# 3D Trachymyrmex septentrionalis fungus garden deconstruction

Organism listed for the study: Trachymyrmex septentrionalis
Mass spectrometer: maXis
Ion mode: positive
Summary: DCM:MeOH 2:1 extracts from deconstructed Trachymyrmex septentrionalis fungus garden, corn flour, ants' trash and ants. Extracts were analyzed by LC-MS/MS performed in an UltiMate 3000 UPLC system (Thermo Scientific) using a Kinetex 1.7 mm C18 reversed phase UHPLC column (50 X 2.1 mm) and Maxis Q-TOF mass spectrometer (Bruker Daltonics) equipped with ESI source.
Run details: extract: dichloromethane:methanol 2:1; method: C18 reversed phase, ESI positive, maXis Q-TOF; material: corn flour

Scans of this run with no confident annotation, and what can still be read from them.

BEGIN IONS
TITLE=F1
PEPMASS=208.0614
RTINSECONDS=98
116.0514 4
134.0605 18 C8H8NO+ loss of C2H2O3
137.1087 3
144.0469 17
148.0341 6
148.0942 3
162.0564 100 C9H8NO2+ loss of CH2O2
163.0598 7
164.0634 3
END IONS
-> Tentative composition C10H10NO4+. This spectrum alone may not be enough to confirm it.

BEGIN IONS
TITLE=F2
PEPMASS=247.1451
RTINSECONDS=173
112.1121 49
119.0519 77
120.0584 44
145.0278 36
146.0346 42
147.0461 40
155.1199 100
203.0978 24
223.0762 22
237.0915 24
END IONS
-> By mass alone: 112.1121 C7H14N+. No confident formula. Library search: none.

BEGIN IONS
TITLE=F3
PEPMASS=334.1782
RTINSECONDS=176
115.0425 8
120.0582 100 C5H11ClN+
121.0655 5 C8H9O+
122.0562 15
123.1171 18 C9H15+
146.0746 9 C7H13ClN+ loss of C9H16O4
334.1801 5 C16H29ClNO4+ (precursor)
END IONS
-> C16H29ClNO4+; most likely C16H28ClNO4 as [M+H]+. No structure assigned.
Ranked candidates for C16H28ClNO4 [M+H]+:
  CC1(C)CC(OC(=O)CCCC(=O)O)CC(C)(C)N1CCCl (in silico): 14%
  something else: 86%

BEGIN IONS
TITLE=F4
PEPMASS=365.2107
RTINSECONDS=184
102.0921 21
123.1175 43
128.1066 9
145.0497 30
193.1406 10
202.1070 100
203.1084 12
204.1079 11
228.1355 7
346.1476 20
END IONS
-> By mass alone: 123.1175 C9H15+, 102.0921 C5H12NO+. No confident formula. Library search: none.

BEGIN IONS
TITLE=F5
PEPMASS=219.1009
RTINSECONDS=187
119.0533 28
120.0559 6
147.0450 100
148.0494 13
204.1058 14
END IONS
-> Ranked ion formulas (unconfirmed): C13H15O3+, score 0.28. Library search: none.

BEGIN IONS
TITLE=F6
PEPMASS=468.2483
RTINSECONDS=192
117.0356 7
145.0283 18 C9H5O2+
147.0446 36 C9H7O2+
177.0557 100 C10H9O3+
204.1020 24 C12H14NO2+
234.1124 37 C13H16NO3+
275.1712 14
292.2029 15 C16H26N3O2+ loss of C10H8O3
305.1855 10 C17H25N2O3+ loss of C9H9NO2
322.2117 18 C17H28N3O3+ loss of C9H6O2
END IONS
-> [M+H]+ of C26H33N3O5; a weak lead is COc1cc(C=CC(=O)NCCCCN(CCCN)C(=O)C=Cc2ccc(O)cc2)ccc1O or something close to it.
Ranked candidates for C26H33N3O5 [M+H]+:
  COc1cc(C=CC(=O)NCCCCN(CCCN)C(=O)C=Cc2ccc(O)cc2)ccc1O: 12%
  COc1cc(C=CC(=O)NCCCCNCCCNC(=O)C=Cc2ccc(O)cc2)ccc1O: 11%
  COc1cc(C=CC(=O)N(CCCCN)CCCNC(=O)C=Cc2ccc(O)cc2)ccc1O: 10%
  COc1cc(C=CC(=O)NCCCNCCCCNC(=O)C=Cc2ccc(O)cc2)ccc1O: 5%
  something else: 62%

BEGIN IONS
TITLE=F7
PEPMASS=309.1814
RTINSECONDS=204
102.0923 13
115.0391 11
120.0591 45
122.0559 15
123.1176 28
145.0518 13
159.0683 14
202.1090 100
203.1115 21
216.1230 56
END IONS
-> By mass alone: 123.1176 C9H15+, 115.0391 C5H7O3+, 102.0923 C5H12NO+. No confident formula. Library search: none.

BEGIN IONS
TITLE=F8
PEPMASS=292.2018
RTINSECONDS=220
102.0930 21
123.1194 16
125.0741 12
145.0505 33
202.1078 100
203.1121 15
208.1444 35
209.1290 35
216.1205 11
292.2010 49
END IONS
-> The ion is C16H26N3O2+. A better scan would help confirm this. Some main peaks are unassigned, so the spectrum may be mixed.

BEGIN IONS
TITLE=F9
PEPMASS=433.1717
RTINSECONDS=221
123.1188 8
145.0479 10 C4H10NaO4+
166.1615 10
184.0160 13
202.1062 65 C7H17NNaO4+
204.1039 8 C12H14NO2+
284.1788 10 C19H24O2+•
285.1852 9
331.2086 9
433.1733 100 C23H26N2NaO5+ (precursor)
END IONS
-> Likely COc1cc(C=CC(=O)NCCCCNC(=O)C=Cc2ccc(O)cc2)ccc1O (C23H26N2O5, [M+Na]+). Likely class: Cinnamic acids and derivatives. Another ion of the same compound would help confirm this.

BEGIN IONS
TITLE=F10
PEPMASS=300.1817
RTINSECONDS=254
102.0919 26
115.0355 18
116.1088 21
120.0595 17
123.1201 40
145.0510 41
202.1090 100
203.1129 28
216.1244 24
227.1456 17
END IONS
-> Tentative composition C15H26NO5+. A better scan would help confirm this.

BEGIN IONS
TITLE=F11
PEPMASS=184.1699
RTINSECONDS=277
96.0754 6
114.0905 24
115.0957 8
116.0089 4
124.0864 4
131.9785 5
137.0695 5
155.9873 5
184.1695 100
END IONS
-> Tentative composition C11H22NO+.

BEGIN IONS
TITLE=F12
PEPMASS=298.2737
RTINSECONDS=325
95.0864 17 C7H11+
107.0852 8 C8H11+ loss of C10H25NO2
109.1027 7
123.1162 8 C9H15+ loss of C9H21NO2
202.1075 12
250.2511 32
262.2526 28 C18H32N+ loss of 2 H2O
263.2556 12
280.2640 100 C18H34NO+ loss of H2O
281.2672 22
END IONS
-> C18H36NO2+; most likely C18H35NO2 as [M+H]+. No structure assigned. A better scan would help confirm this.

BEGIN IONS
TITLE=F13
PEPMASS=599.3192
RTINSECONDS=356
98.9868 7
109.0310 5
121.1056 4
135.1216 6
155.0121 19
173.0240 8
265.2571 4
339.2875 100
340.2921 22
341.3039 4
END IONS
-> Tentative composition C27H52O12P+. A better scan would help confirm this.

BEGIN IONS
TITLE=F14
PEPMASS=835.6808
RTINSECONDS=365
137.1360 22
151.1491 18 C11H19+
195.1394 18 C12H19O2+
209.1533 23 C13H21O2+
223.1706 26 C14H23O2+
279.2320 100 C18H31O2+
280.2328 23
373.3042 17
375.3256 19 C25H43O2+
835.6812 66 C54H91O6+ (precursor)
END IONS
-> Tentative composition C54H91O6+.

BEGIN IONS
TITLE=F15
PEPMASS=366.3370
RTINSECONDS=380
107.0902 4
109.1037 4
135.1183 3
307.2636 100 C20H35O2+ loss of C3H9N
308.2655 21
366.3379 17 C23H44NO2+ (precursor)
END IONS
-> Tentative composition C23H44NO2+. A better scan would help confirm this.

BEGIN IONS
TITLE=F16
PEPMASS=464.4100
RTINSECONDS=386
95.0875 3
102.0945 14
123.1184 3
137.1329 4
307.2631 48 C20H35O2+ loss of C9H19NO
308.2666 7
324.2906 11 C20H38NO2+ loss of C9H16O
364.3207 100 C23H42NO2+ loss of C6H12O
365.3264 27
464.4129 23 C29H54NO3+ (precursor)
END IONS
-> C29H54NO3+; most likely C29H53NO3 as [M+H]+. No structure assigned.
Ranked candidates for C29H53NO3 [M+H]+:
  CCCCCC=CCC=CCCCCCCCC(=O)OCCN1C(C)(C)CC(O)CC1(C)C (in silico): 20%
  something else: 80%

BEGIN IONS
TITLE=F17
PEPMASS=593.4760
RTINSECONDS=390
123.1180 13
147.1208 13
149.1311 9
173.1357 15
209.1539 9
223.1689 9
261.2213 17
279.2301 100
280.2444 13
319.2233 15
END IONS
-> Tentative composition C36H65O6+. Another ion of the same compound would help confirm this.

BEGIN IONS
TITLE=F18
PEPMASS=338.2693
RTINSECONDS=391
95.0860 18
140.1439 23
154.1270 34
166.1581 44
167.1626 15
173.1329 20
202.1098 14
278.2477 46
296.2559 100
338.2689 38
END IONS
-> Tentative composition C20H36NO3+.

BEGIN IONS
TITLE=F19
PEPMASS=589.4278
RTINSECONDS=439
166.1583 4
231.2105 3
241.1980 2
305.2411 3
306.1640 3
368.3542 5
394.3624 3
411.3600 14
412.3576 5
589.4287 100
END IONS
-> No confident formula. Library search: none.

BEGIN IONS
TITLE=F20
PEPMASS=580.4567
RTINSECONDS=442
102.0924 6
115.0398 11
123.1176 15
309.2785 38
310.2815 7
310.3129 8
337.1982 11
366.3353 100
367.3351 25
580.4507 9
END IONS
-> By mass alone: 123.1176 C9H15+, 115.0398 C5H7O3+, 102.0924 C5H12NO+. No confident formula. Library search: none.

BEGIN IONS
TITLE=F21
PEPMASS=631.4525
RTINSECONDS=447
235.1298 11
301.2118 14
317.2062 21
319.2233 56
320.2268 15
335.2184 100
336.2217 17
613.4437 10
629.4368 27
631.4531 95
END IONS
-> Ranked ion formulas (unconfirmed): C33H63N2O9+, score 0.25. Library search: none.

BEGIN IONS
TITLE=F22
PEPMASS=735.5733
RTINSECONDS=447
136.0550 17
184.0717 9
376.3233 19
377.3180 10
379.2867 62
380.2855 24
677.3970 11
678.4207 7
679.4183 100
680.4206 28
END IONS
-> Tentative composition C42H80NaO8+. A better scan would help confirm this. Some main peaks are unassigned, so the spectrum may be mixed.

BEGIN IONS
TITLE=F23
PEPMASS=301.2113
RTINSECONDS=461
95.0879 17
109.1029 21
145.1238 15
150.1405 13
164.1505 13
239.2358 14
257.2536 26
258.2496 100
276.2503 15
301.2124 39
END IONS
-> By mass alone: 145.1238 C8H17O2+. No confident formula. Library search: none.

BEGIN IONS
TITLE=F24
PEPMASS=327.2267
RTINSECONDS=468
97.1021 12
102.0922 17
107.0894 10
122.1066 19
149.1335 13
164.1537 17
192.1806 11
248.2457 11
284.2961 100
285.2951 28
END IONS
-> By mass alone: 149.1335 C11H17+, 102.0922 C5H12NO+, 97.1021 C7H13+. No confident formula. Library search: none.

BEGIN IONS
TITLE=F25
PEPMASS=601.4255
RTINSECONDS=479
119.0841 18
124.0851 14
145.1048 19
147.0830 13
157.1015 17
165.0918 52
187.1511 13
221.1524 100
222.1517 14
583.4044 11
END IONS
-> Tentative composition C40H57O4+.

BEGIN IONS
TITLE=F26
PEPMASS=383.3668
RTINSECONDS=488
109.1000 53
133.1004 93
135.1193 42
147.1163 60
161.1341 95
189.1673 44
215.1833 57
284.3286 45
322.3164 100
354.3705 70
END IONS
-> By mass alone: 161.1341 C12H17+. No confident formula. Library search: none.

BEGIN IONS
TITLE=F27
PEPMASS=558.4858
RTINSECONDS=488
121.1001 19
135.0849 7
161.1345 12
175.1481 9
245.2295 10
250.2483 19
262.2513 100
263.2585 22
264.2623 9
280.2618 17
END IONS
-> No confident formula. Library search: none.

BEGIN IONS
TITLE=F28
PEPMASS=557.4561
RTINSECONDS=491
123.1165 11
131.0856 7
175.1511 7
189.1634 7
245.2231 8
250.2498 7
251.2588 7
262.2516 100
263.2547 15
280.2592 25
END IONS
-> By mass alone: 131.0856 C10H11+, 123.1165 C9H15+. No confident formula. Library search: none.

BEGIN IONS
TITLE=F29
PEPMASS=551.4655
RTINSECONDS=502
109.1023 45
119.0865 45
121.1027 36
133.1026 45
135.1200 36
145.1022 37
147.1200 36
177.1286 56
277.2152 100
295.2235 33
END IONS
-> By mass alone: 145.1022 C11H13+, 133.1026 C10H13+, 119.0865 C9H11+, 109.1023 C8H13+. No confident formula. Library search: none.

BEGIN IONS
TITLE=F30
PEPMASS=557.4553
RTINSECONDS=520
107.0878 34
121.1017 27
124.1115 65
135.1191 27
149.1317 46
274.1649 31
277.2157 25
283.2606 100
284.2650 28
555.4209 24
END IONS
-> The ion is C36H61O4+. A better scan would help confirm this. Some main peaks are unassigned, so the spectrum may be mixed.

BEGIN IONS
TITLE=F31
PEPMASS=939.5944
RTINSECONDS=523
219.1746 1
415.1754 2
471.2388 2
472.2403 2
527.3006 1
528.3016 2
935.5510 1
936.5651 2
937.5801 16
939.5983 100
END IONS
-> Tentative composition C56H84NaO10+. Another ion of the same compound would help confirm this.

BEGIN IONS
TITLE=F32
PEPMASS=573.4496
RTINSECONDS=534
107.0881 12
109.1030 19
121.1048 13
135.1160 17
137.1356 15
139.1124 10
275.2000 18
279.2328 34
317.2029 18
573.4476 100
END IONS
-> No confident formula. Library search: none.

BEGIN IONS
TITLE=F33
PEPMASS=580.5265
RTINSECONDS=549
95.0887 17
121.1027 21 C9H13+
261.2212 25 C18H29O+
264.2682 42 C18H34N+
279.2318 100 C18H31O2+
280.2357 21
282.2787 64 C18H36NO+
300.2896 53 C18H38NO2+
562.5210 25 C36H68NO3+ loss of H2O
578.6580 27
END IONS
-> C36H70NO4+; most likely C36H69NO4 as [M+H]+. No structure assigned.

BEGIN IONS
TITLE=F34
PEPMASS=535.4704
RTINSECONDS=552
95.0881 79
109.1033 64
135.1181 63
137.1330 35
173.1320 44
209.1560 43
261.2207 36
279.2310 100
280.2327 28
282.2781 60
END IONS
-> By mass alone: 137.1330 C10H17+, 135.1181 C10H15+. No confident formula. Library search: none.
